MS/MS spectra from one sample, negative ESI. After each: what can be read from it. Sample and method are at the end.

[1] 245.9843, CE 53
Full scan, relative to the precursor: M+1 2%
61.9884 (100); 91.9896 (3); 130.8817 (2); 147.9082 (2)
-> Ranked ion formulas (unconfirmed): C4H9NO7PS- (score 0.49, explains 54%). Retention 2.0 min.

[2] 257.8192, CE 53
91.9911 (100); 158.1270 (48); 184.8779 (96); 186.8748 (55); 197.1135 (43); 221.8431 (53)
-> Likely inorganic or metal-containing ion. Retention 2.1 min.

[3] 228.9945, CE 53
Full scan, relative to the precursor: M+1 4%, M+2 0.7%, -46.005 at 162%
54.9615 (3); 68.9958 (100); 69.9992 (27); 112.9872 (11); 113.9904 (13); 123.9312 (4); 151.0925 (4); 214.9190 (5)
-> Composition C4H3F6O4-; not identified further. Likely class: Organooxygen compounds. A better scan would help confirm this. Retention 2.1 min.
Peak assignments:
- 68.9958: CF3-

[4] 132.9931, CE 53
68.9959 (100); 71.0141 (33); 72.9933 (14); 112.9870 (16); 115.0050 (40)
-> Unknown. The spectrum may be mixed. Retention 2.1 min.

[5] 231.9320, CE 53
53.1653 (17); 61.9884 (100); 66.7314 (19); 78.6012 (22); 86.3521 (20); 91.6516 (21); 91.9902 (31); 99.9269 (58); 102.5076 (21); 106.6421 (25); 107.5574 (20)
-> Likely inorganic or metal-containing ion. A better scan would help confirm this. Retention 2.1 min.

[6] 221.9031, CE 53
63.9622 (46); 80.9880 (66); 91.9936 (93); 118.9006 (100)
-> Likely inorganic or metal-containing ion. Retention 2.2 min.

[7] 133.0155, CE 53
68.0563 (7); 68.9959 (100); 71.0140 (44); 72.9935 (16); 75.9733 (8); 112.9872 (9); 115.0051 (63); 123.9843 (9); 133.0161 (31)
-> Losses from the precursor: H2O to 115.0051. The spectrum may be mixed. Retention 2.2 min.

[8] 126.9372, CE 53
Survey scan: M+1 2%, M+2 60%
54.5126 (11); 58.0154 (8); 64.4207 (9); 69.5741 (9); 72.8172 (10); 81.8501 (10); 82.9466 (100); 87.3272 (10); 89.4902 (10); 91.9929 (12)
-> Likely inorganic or metal-containing ion. A better scan would help confirm this. Retention 2.2 min.

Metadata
Mass spectrometer: Thermo Q Exactive Orbitrap
Sample metadata: run type: blank
Project: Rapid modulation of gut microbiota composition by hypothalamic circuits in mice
